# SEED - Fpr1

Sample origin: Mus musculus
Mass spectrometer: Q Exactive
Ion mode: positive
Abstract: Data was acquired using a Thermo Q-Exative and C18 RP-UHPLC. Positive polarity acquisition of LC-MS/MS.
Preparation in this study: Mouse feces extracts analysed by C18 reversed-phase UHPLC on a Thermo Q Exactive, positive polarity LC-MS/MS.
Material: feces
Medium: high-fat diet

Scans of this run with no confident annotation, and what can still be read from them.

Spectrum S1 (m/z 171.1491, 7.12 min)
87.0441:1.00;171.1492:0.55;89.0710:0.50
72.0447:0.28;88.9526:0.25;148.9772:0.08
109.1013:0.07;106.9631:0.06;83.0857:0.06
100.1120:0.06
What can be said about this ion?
Ion C9H19N2O+, likely [M+H]+ of C9H18N2O; structure open.

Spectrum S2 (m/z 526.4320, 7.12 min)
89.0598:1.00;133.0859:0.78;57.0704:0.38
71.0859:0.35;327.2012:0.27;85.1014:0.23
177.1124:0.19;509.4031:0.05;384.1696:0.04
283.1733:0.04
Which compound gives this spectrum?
[M+NH4]+ of C27H56O8; probably CCCCCCCCCCCCCOCCOCCOCCOCCOCCOCCOCCO or a near isomer. Class: Organooxygen compounds.
Chance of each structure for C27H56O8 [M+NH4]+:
  CCCCCCCCCCCCCOCCOCCOCCOCCOCCOCCOCCO 70%
  CC(C)CCCCCCCCCCOCCOCCOCCOCCOCCOCCOCCO 4%
  something else 26%
Annotated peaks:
  57.0704 = C4H9+
  71.0859 = C5H11+
  85.1014 = C6H13+
  327.2012 = C14H31O8+

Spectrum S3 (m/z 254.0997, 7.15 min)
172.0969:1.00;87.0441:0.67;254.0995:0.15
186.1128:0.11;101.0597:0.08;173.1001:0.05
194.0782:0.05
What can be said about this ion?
Tentatively 2-[acetyl(2-acetyloxyethyl)amino]ethyl acetate, CC(=O)OCCN(CCOC(C)=O)C(C)=O (C10H17NO5, [M+Na]+). Class: Carboxylic acids and derivatives.
Chance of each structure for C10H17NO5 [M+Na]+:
  2-[acetyl(2-acetyloxyethyl)amino]ethyl acetate, CC(=O)OCCN(CCOC(C)=O)C(C)=O 65%
  something else 35%
Annotated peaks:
  87.0441 = C4H7O2+
  101.0597 = C5H9O2+
  172.0969 = C8H14NO3+ (C2H3NaO2 lost)
  186.1128 = C9H16NO3+ (CHNaO2 lost)
  194.0782 = C8H13NNaO3+ (C2H4O2 lost)
  254.0995 = C10H17NNaO5+ (precursor)

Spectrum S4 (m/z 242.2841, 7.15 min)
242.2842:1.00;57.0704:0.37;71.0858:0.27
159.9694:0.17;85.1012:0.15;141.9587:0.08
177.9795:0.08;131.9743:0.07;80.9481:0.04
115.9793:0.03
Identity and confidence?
Ion formula C16H36N+; adduct and structure open. This scan alone may not settle the call.
Annotated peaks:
  57.0704 = C4H9+
  71.0858 = C5H11+
  85.1012 = C6H13+
  242.2842 = C16H36N+ (precursor)

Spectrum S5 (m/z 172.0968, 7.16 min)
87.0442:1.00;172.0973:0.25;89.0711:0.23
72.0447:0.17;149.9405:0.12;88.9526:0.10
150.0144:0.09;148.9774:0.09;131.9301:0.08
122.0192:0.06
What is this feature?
Tentative composition C8H14NO3+.
Annotated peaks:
  72.0447 = C3H6NO+
  87.0442 = C4H7O2+ (C4H7NO lost)
  172.0973 = C8H14NO3+ (precursor)

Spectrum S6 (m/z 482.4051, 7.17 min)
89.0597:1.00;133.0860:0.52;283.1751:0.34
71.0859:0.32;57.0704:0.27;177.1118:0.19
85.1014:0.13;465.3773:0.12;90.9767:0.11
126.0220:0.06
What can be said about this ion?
Ion C25H56NO7+, likely [M+NH4]+ of C25H52O7; structure open. Class: Organooxygen compounds.
Chance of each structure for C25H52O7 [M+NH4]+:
  CCCCCCCCCCCCCOCCOCCOCCOCCOCCOCCO 28%
  CCCCCCCCCCCC(C)OCCOCCOCCOCCOCCOCCO (in silico) 6%
  something else 66%
Annotated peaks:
  57.0704 = C4H9+
  71.0859 = C5H11+
  85.1014 = C6H13+
  283.1751 = C12H27O7+
  465.3773 = C25H53O7+ (NH3 lost)

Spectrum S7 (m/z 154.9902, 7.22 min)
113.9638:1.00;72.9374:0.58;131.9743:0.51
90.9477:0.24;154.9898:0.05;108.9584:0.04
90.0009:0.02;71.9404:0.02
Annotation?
Reads as inorganic or metal-containing ion.

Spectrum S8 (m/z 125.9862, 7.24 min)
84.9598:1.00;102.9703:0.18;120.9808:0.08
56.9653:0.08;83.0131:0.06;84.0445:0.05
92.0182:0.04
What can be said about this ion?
Probably not a sample metabolite as such: calcium adduct ion, CaC3H4NO2+.

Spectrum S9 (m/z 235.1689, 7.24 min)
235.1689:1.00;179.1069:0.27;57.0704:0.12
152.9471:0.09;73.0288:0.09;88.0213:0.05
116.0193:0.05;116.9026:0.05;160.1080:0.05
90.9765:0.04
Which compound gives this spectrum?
Ion C15H23O2+, likely [M+H]+ of C15H22O2; structure open.
Chance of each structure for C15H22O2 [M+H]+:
  3,5-Di-tert-butylsalicylaldehyde, CC(C)(C)c1cc(C=O)c(O)c(C(C)(C)C)c1 9%
  3,5-Ditert-butyl-4-hydroxybenzaldehyde, CC(C)(C)c1cc(C=O)cc(C(C)(C)C)c1O 7%
  6-tert-butyl-2,2,4-trimethyl-3H-1-benzofuran-5-ol, Cc1c(O)c(C(C)(C)C)cc2c1CC(C)(C)O2 3%
  something else 81%
Annotated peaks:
  57.0704 = C4H9+
  73.0288 = C3H5O2+
  179.1069 = C11H15O2+ (C4H8 lost)
  235.1689 = C15H23O2+ (precursor)

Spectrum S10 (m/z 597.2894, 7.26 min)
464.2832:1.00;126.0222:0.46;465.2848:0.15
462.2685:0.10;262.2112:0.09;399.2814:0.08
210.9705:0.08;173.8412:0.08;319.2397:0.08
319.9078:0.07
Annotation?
Tentative composition C26H49N2O9S2+. This scan alone may not settle the call.

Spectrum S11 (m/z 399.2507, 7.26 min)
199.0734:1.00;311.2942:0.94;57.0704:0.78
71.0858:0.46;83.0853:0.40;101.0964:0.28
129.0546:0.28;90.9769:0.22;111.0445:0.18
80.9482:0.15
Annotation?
[M+H]+ of C18H39O7P, probably Tri(butoxyethyl)phosphate, CCCCOCCOP(=O)(OCCOCCCC)OCCOCCCC. Class: Organic phosphoric acids and derivatives.
Chance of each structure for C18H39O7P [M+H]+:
  Tri(butoxyethyl)phosphate, CCCCOCCOP(=O)(OCCOCCCC)OCCOCCCC 76%
  something else 24%
Annotated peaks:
  57.0704 = C4H9+ from *CCCC
  71.0858 = C5H11+
  83.0853 = C6H11+
  101.0964 = C6H13O+ from *CCOCCCC
  111.0445 = C6H7O2+
  129.0546 = C6H9O3+
  199.0734 = C6H16O5P+

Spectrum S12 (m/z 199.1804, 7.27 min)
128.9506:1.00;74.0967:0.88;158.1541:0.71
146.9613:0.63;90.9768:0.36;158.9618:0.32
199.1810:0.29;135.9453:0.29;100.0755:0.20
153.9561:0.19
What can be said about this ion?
Tentative composition C11H23N2O+. Some main peaks are unassigned, so the spectrum may be mixed.

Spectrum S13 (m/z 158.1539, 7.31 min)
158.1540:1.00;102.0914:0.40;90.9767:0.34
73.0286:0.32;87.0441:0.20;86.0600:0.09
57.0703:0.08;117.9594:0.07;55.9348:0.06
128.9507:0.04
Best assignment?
Tentative composition C9H20NO+.

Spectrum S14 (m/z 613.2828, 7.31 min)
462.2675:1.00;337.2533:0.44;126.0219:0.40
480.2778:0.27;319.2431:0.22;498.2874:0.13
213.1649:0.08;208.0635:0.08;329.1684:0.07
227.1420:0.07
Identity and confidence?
Ion formula C26H49N2O10S2+; adduct and structure open.

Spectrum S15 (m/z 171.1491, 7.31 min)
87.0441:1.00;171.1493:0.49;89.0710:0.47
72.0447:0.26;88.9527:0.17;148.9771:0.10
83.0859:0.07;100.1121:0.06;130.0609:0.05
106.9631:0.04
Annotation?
Ion C9H19N2O+, likely [M+H]+ of C9H18N2O; structure open.
